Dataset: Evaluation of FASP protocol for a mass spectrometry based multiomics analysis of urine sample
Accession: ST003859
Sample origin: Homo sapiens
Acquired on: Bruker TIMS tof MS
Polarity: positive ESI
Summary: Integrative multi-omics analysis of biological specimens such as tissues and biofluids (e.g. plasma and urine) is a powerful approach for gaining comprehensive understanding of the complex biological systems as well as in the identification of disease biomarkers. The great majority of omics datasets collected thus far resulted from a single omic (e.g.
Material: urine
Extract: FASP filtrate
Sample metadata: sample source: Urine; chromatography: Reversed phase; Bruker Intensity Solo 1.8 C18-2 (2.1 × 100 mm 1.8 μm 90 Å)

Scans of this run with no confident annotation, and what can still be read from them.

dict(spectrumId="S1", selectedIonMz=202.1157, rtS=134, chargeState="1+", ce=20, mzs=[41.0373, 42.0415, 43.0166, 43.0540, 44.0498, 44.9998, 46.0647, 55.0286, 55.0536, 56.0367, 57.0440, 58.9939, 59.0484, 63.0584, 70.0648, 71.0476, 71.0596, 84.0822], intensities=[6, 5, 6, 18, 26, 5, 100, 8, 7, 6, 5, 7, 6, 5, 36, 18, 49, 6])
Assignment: Tentatively 2-Oxo-5-(3,3-dimethylguanidine-1-yl)pentanoic acid, CN(C)C(N)=NCCCC(=O)C(=O)O (C8H15N3O3, [M+H]+). Class: Carboxylic acids and derivatives. (p = 0.65).
Ranked candidates for C8H15N3O3 [M+H]+: 2-Oxo-5-(3,3-dimethylguanidine-1-yl)pentanoic acid, CN(C)C(N)=NCCCC(=O)C(=O)O (65%); CN(C)NC=NCCCC(=O)C(=O)O (5%); none of these (30%)
Annotated peaks: 84.0822 C5H10N+ loss of C3H6N2O3; 71.0596 C3H7N2+ loss of C5H9NO3; 70.0648 C4H8N+ loss of C4H8N2O3; 59.0484 C3H7O+ loss of C5H9N3O2; 57.0440 C2H5N2+ loss of C6H11NO3; 55.0536 C4H7+ loss of C4H9N3O3; 55.0286 C2H3N2+ loss of C6H13NO3; 46.0647 C2H8N+ loss of C6H8N2O3; 44.0498 C2H6N+ loss of C6H10N2O3; 43.0540 C3H7+ loss of C5H9N3O3; 43.0166 C2H3O+ loss of C6H13N3O2; 41.0373 C3H5+ loss of C5H11N3O3

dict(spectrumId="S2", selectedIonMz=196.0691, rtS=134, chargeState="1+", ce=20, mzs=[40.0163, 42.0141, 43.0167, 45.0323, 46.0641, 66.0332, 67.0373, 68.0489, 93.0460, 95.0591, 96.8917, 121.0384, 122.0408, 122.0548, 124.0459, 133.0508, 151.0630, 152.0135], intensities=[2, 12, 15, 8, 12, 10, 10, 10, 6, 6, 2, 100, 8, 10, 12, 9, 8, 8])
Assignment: Ion C8H10N3O3+, likely [M+H]+ of C8H9N3O3; structure open. A better scan would help confirm this. (p = 0.80).
Ranked candidates for C8H9N3O3 [M+H]+: O=C(O)CNC(=O)C=Cc1cnc[nH]1 (in silico) (12%); none of these (88%)
Annotated peaks: 121.0384 C6H5N2O+ loss of C2H5NO2; 95.0591 C5H7N2+ loss of C3H3NO3; 93.0460 C5H5N2+ loss of C3H5NO3; 68.0489 C4H6N+ loss of C4H4N2O3; 66.0332 C4H4N+ loss of C4H6N2O3; 45.0323 C2H5O+ loss of C6H5N3O2; 43.0167 C2H3O+ loss of C6H7N3O2

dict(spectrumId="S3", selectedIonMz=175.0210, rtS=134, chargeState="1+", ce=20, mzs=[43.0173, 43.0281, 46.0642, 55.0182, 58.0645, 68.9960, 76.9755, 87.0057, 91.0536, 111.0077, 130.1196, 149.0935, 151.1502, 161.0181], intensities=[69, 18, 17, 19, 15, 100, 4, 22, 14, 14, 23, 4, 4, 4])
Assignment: Best ion formula, uncertain: C6H7O6+. (p = 0.61).
Ranked candidates for C6H6O6 [M+H]+: 3,4-dihydroxyhexa-2,4-dienedioic acid, O=C(O)C=C(O)C(O)=CC(=O)O (22%); Aconitic acid, O=C(O)C=C(CC(=O)O)C(=O)O (10%); 2-acetyloxybut-2-enedioic acid, CC(=O)OC(=CC(=O)O)C(=O)O (7%); none of these (61%)
Annotated peaks: 111.0077 C5H3O3+ loss of CH2O2 + H2O; 87.0057 C3H3O3+ loss of C3H4O3; 68.9960 C3HO2+ loss of C3H6O4; 55.0182 C3H3O+ loss of C3H4O5; 43.0173 C2H3O+ loss of C4H4O5

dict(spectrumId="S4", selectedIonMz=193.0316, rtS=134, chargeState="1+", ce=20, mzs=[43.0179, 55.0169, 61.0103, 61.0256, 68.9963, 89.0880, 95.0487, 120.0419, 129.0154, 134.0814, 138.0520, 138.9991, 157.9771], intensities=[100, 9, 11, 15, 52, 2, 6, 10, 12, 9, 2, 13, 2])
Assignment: Tentatively Citric acid, O=C(O)CC(O)(CC(=O)O)C(=O)O (C6H8O7, [M+H]+). Class: Carboxylic acids and derivatives. (p = 0.54).
Ranked candidates for C6H8O7 [M+H]+: Citric acid, O=C(O)CC(O)(CC(=O)O)C(=O)O (54%); 2-[(3R)-3,5,5-trihydroxy-2-oxooxolan-3-yl]acetic acid, O=C(O)CC1(O)CC(O)(O)OC1=O (8%); 2-(dioxiran-3-ylmethyl)-2-hydroxybutanedioic acid, O=C(O)CC(O)(CC1OO1)C(=O)O (8%); 2-(1-hydroperoxyethenyl)-2-hydroxybutanedioic acid, C=C(OO)C(O)(CC(=O)O)C(=O)O (4%); none of these (26%)
Annotated peaks: 68.9963 C3HO2+ loss of C3H8O5; 55.0169 C3H3O+ loss of C3H6O6; 43.0179 C2H3O+ loss of C4H6O6

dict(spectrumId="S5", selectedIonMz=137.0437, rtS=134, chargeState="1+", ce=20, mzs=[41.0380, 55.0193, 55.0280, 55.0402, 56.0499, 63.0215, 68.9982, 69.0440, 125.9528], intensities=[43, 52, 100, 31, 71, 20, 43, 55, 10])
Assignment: Ion C5H5N4O+, likely [M+H]+ of C5H4N4O; structure open. A better scan would help confirm this. (p = 0.71).
Ranked candidates for C5H4N4O [M+H]+: Allopurinol, Oc1ncnc2n[nH]cc12 (36%); 8H-purin-2-ol, Oc1ncc2c(n1)=NCN=2 (6%); 2-Hydroxypurine, O=c1ncc2[nH]cnc2[nH]1 (3%); none of these (55%)
Annotated peaks: 69.0440 C3H5N2+ loss of C2N2O; 55.0280 C2H3N2+ loss of C3H2N2O; 55.0193 C3H3O+ loss of C2H2N4; 41.0380 C3H5+ loss of C2N4O

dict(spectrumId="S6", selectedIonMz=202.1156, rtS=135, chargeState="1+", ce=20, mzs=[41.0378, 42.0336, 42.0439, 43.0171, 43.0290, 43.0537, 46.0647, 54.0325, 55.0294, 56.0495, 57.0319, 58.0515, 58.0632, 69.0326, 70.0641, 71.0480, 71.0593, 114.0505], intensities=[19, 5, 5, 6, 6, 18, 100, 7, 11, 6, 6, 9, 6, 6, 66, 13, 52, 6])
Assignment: Tentatively 2-Oxo-5-(3,3-dimethylguanidine-1-yl)pentanoic acid, CN(C)C(N)=NCCCC(=O)C(=O)O (C8H15N3O3, [M+H]+). Class: Carboxylic acids and derivatives. (p = 0.65).
Ranked candidates for C8H15N3O3 [M+H]+: 2-Oxo-5-(3,3-dimethylguanidine-1-yl)pentanoic acid, CN(C)C(N)=NCCCC(=O)C(=O)O (65%); CN(C)NC=NCCCC(=O)C(=O)O (5%); none of these (30%)
Annotated peaks: 71.0593 C3H7N2+ loss of C5H9NO3; 71.0480 C4H7O+ loss of C4H9N3O2; 70.0641 C4H8N+ loss of C4H8N2O3; 69.0326 C4H5O+ loss of C4H11N3O2; 58.0632 C3H8N+ loss of C5H8N2O3; 56.0495 C3H6N+ loss of C5H10N2O3; 55.0294 C2H3N2+ loss of C6H13NO3; 54.0325 C3H4N+ loss of C5H12N2O3; 46.0647 C2H8N+ loss of C6H8N2O3; 43.0537 C3H7+ loss of C5H9N3O3; 43.0171 C2H3O+ loss of C6H13N3O2; 42.0336 C2H4N+ loss of C6H12N2O3; 41.0378 C3H5+ loss of C5H11N3O3

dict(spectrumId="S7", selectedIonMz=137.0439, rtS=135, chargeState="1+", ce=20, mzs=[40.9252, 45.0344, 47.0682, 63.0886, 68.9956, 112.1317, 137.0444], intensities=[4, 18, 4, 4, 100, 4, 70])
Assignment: Best ion formula, uncertain: C5H5N4O+. A better scan would help confirm this. Some main peaks are unassigned, so the spectrum may be mixed.

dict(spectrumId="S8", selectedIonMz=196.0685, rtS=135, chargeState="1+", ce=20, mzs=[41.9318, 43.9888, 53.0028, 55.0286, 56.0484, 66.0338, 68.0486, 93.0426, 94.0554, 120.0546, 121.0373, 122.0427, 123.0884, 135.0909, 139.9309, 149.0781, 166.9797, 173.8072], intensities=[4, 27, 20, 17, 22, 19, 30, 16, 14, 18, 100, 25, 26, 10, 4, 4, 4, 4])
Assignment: Best ion formula, uncertain: C8H10N3O3+. A better scan would help confirm this. (p = 0.74).
Annotated peaks: 121.0373 C6H5N2O+ loss of C2H5NO2; 120.0546 C6H6N3+ loss of C2H4O3; 93.0426 C5H5N2+ loss of C3H5NO3; 68.0486 C4H6N+ loss of C4H4N2O3; 66.0338 C4H4N+ loss of C4H6N2O3; 56.0484 C3H6N+ loss of C5H4N2O3; 55.0286 C2H3N2+ loss of C6H7NO3; 53.0028 C3HO+ loss of C5H9N3O2

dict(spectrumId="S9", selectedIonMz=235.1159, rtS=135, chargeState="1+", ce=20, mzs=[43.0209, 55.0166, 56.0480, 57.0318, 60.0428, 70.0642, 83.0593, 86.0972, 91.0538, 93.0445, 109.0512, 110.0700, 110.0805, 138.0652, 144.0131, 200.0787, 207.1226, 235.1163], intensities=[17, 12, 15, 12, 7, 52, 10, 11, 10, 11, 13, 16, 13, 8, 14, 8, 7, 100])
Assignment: Tentatively Cyclo(his-pro), O=C1C(Cc2cnc[nH]2)N=C(O)C2CCCN12 (C11H14N4O2, [M+H]+). Class: Carboxylic acids and derivatives. A better scan would help confirm this. (p = 0.58).
Ranked candidates for C11H14N4O2 [M+H]+: Cyclo(his-pro), O=C1C(Cc2cnc[nH]2)N=C(O)C2CCCN12 (58%); none of these (42%)
Annotated peaks: 235.1163 C11H15N4O2+ precursor; 207.1226 C10H15N4O+ loss of CO; 200.0787 C11H10N3O+ loss of H2O + NH3; 138.0652 C6H8N3O+ loss of C5H7NO; 110.0700 C5H8N3+ loss of C6H7NO2; 109.0512 C4H5N4+ loss of C7H10O2; 93.0445 C5H5N2+ loss of C6H10N2O2; 91.0538 C7H7+ loss of C4H8N4O2; 86.0972 C5H12N+ loss of C6H3N3O2; 83.0593 C4H7N2+ loss of C7H8N2O2; 70.0642 C4H8N+ loss of C7H7N3O2; 56.0480 C3H6N+ loss of C8H9N3O2; 55.0166 C3H3O+ loss of C8H12N4O

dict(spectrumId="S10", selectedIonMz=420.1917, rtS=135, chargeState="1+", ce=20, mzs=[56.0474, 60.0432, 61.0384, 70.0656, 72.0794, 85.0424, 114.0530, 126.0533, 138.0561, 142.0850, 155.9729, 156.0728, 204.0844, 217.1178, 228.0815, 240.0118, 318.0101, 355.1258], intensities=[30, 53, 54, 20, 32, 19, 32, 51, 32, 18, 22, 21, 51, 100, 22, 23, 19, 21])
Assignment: Ion C17H30N3O9+, likely [M+H]+ of C17H29N3O9; structure open. Class: Organooxygen compounds. A better scan would help confirm this. (p = 0.92).
Ranked candidates for C17H29N3O9 [M+H]+: CC(=O)NC1C(OC(C)C(N)C(=O)N2CCCC2C(=O)O)OC(CO)C(O)C1O (in silico) (18%); none of these (82%)
Annotated peaks: 217.1178 C9H17N2O4+; 204.0844 C8H14NO5+; 142.0850 C7H12NO2+; 138.0561 C7H8NO2+; 126.0533 C6H8NO2+; 114.0530 C5H8NO2+; 72.0794 C4H10N+; 70.0656 C4H8N+; 60.0432 C2H6NO+; 56.0474 C3H6N+

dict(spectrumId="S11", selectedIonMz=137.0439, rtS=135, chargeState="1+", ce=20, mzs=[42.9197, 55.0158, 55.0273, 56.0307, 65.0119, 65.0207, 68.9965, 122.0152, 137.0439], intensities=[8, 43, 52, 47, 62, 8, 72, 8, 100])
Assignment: Best ion formula, uncertain: C4H9O5+.

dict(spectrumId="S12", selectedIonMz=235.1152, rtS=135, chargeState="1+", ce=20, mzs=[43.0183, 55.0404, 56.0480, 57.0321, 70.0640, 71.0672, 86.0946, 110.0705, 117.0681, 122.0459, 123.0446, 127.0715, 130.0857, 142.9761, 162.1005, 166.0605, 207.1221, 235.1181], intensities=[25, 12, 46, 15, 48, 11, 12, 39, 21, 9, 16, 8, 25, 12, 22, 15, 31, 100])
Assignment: Tentatively Cyclo(his-pro), O=C1C(Cc2cnc[nH]2)N=C(O)C2CCCN12 (C11H14N4O2, [M+H]+). Class: Carboxylic acids and derivatives. A better scan would help confirm this. (p = 0.58).
Ranked candidates for C11H14N4O2 [M+H]+: Cyclo(his-pro), O=C1C(Cc2cnc[nH]2)N=C(O)C2CCCN12 (58%); none of these (42%)
Annotated peaks: 235.1181 C11H15N4O2+ precursor; 207.1221 C10H15N4O+ loss of CO; 166.0605 C7H8N3O2+ loss of C4H7N; 162.1005 C9H12N3+ loss of C2H3NO2; 130.0857 C6H12NO2+ loss of C5H3N3; 123.0446 C7H7O2+ loss of C4H8N4; 117.0681 C9H9+ loss of C2H6N4O2; 110.0705 C5H8N3+ loss of C6H7NO2; 86.0946 C5H12N+ loss of C6H3N3O2; 70.0640 C4H8N+ loss of C7H7N3O2; 57.0321 C3H5O+ loss of C8H10N4O; 56.0480 C3H6N+ loss of C8H9N3O2; 43.0183 C2H3O+ loss of C9H12N4O

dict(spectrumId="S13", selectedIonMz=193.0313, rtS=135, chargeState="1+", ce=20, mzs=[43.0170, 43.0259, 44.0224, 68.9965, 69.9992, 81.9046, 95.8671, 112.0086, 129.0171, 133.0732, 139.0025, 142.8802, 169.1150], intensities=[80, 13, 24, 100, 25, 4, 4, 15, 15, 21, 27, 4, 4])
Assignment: [M+H]+ of C6H8O7; probably Citric acid, O=C(O)CC(O)(CC(=O)O)C(=O)O or a near isomer. Class: Carboxylic acids and derivatives. A better scan would help confirm this. (p = 0.89).
Ranked candidates for C6H8O7 [M+H]+: Citric acid, O=C(O)CC(O)(CC(=O)O)C(=O)O (39%); none of these (61%)
Annotated peaks: 129.0171 C5H5O4+ loss of CH2O2 + H2O; 68.9965 C3HO2+ loss of C3H8O5; 43.0170 C2H3O+ loss of C4H6O6

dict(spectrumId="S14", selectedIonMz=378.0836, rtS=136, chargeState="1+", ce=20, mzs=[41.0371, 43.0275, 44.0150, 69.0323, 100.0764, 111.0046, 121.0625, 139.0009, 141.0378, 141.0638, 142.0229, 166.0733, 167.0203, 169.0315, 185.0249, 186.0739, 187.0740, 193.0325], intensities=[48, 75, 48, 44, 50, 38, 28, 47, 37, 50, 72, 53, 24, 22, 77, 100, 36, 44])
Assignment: Best ion formula, uncertain: C12H12N9O6+. Another ion of the same compound would help confirm this. (p = 0.88).
Annotated peaks: 167.0203 C5H3N4O3+; 142.0229 C4H4N3O3+; 69.0323 C4H5O+; 41.0371 C3H5+

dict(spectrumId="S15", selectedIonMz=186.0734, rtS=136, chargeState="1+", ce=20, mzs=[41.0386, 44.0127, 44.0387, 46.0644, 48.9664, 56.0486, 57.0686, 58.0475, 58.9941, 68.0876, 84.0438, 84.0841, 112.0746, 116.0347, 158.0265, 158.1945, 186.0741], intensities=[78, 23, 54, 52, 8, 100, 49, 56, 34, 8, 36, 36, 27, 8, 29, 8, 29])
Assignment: Precursor loses C2H2O3 to 112.0746. Small ions: 57.0686 C4H9+, 56.0486 C3H6N+, 46.0644 C2H8N+, 41.0386 C3H5+. Formula: undetermined. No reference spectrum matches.

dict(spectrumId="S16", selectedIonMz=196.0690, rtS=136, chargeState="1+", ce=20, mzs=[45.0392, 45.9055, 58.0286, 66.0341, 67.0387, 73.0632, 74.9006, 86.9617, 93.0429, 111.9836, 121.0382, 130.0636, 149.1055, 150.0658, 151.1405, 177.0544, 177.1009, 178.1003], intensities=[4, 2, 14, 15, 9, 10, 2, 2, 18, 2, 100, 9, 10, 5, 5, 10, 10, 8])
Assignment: Best ion formula, uncertain: C8H10N3O3+. (p = 0.51).
Ranked candidates for C8H9N3O3 [M+H]+: O=C(O)CNC(=O)C=Cc1cnc[nH]1 (in silico) (14%); none of these (86%)
Annotated peaks: 150.0658 C7H8N3O+ loss of CH2O2; 121.0382 C6H5N2O+ loss of C2H5NO2; 93.0429 C5H5N2+ loss of C3H5NO3; 66.0341 C4H4N+ loss of C4H6N2O3; 58.0286 C2H4NO+ loss of C6H6N2O2

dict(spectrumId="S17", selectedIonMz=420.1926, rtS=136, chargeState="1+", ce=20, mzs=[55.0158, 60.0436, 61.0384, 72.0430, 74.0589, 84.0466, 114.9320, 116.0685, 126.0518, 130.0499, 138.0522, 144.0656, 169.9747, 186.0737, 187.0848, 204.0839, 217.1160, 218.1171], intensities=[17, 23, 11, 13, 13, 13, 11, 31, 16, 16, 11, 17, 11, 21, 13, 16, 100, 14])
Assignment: Ion C17H30N3O9+, likely [M+H]+ of C17H29N3O9; structure open. Class: Organooxygen compounds. A better scan would help confirm this. (p = 0.93).
Ranked candidates for C17H29N3O9 [M+H]+: CC(=O)NC1C(OC(C)C(N)C(=O)N2CCCC2C(=O)O)OC(CO)C(O)C1O (in silico) (18%); none of these (82%)
Annotated peaks: 217.1160 C9H17N2O4+; 204.0839 C8H14NO5+; 187.0848 C11H11N2O+; 186.0737 C8H12NO4+; 144.0656 C6H10NO3+; 130.0499 C5H8NO3+; 116.0685 C5H10NO2+; 74.0589 C3H8NO+; 72.0430 C3H6NO+; 60.0436 C2H6NO+

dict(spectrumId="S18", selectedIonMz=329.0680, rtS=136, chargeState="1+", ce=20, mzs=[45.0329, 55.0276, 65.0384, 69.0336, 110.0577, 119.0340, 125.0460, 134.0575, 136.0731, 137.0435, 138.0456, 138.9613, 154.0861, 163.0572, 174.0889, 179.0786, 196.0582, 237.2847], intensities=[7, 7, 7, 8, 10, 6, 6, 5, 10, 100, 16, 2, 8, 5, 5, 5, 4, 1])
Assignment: Small ions: 55.0276 C2H3N2+, 45.0329 C2H5O+. Ranked ion formulas (unconfirmed): C15H13N4O3S+ (score 0.14, explains 91%). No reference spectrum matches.

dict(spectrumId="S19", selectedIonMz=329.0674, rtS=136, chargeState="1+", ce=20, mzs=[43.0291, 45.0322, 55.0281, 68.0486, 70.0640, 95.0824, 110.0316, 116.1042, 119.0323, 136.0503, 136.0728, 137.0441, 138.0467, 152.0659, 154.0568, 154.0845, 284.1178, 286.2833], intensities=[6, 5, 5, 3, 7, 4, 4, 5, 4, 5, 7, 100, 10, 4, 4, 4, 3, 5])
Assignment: Small ions: 70.0640 C4H8N+, 55.0281 C2H3N2+. Ranked ion formulas (unconfirmed): C9H14N4NaO8+ (score 0.21, explains 86%). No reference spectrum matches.

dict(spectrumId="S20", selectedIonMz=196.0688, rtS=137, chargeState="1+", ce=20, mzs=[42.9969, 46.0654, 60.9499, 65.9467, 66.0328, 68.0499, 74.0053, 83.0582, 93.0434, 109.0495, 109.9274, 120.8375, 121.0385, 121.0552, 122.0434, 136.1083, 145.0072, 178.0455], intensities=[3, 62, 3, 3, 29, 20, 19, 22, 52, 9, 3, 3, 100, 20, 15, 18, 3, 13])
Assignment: Best ion formula, uncertain: C8H10N3O3+. A better scan would help confirm this. (p = 0.76).
Annotated peaks: 121.0385 C6H5N2O+ loss of C2H5NO2; 93.0434 C5H5N2+ loss of C3H5NO3; 83.0582 C4H7N2+ loss of C4H3NO3; 68.0499 C4H6N+ loss of C4H4N2O3; 66.0328 C4H4N+ loss of C4H6N2O3

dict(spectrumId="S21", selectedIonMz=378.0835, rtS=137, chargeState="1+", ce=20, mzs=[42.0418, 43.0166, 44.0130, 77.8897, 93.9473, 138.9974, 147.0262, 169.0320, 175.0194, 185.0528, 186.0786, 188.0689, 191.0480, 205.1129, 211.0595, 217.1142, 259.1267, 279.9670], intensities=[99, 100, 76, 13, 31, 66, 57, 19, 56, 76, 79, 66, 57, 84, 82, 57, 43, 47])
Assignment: Best ion formula, uncertain: C12H12N9O6+. Another ion of the same compound would help confirm this. (p = 0.89).
Annotated peaks: 44.0130 CH2NO+; 43.0166 C2H3O+

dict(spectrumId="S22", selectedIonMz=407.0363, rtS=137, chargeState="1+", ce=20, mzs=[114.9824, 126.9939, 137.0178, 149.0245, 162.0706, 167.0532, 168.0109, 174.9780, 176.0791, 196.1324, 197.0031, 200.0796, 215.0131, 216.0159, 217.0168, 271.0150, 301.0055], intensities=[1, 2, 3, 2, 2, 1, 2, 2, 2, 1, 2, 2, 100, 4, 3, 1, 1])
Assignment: Tentatively Citric acid, O=C(O)CC(O)(CC(=O)O)C(=O)O or a related isomer (C6H8O7, [2M+Na]+). Class: Carboxylic acids and derivatives. Another ion of the same compound would help confirm this. (p = 0.59).
Annotated peaks: 215.0131 C6H8NaO7+ loss of C6H8O7

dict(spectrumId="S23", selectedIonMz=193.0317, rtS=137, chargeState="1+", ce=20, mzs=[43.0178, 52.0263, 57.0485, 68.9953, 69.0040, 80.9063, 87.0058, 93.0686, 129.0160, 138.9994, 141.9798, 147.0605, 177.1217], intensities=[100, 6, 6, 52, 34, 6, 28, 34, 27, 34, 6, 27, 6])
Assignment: Tentatively Citric acid, O=C(O)CC(O)(CC(=O)O)C(=O)O or a related isomer (C6H8O7, [M+H]+). Class: Carboxylic acids and derivatives. (p = 0.65).
Ranked candidates for C6H8O7 [M+H]+: Citric acid, O=C(O)CC(O)(CC(=O)O)C(=O)O (43%); none of these (57%)
Annotated peaks: 129.0160 C5H5O4+ loss of CH2O2 + H2O; 87.0058 C3H3O3+ loss of C3H6O4; 68.9953 C3HO2+ loss of C3H8O5; 43.0178 C2H3O+ loss of C4H6O6

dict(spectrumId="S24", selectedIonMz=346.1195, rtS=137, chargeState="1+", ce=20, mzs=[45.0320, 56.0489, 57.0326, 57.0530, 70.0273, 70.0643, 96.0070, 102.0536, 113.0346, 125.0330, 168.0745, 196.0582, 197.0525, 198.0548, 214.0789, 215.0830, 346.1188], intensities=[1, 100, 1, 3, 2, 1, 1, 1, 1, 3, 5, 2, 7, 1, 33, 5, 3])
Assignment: Tentatively 3-(3-amino-3-carboxypropyl)uridine, NC(CCn1c(=O)ccn(C2OC(CO)C(O)C2O)c1=O)C(=O)O (C13H19N3O8, [M+H]+). Class: Pyrimidine nucleosides. (p = 0.68).
Ranked candidates for C13H19N3O8 [M+H]+: 3-(3-amino-3-carboxypropyl)uridine, NC(CCn1c(=O)ccn(C2OC(CO)C(O)C2O)c1=O)C(=O)O (68%); NC(CC(=O)O)Cn1c(=O)ccn(C2OC(CO)C(O)C2O)c1=O (3%); none of these (29%)
Annotated peaks: 346.1188 C13H20N3O8+ precursor; 168.0745 C7H10N3O2+ loss of C6H10O6; 56.0489 C3H6N+

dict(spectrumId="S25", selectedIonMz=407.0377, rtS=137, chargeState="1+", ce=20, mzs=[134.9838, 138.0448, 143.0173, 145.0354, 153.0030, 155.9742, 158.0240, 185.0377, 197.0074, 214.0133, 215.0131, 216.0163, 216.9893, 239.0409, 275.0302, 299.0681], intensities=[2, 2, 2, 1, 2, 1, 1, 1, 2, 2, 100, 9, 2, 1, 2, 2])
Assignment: Tentatively Citric acid, O=C(O)CC(O)(CC(=O)O)C(=O)O or a related isomer (C6H8O7, [2M+Na]+). Class: Carboxylic acids and derivatives. Another ion of the same compound would help confirm this. (p = 0.60).
Annotated peaks: 215.0131 C6H8NaO7+ loss of C6H8O7
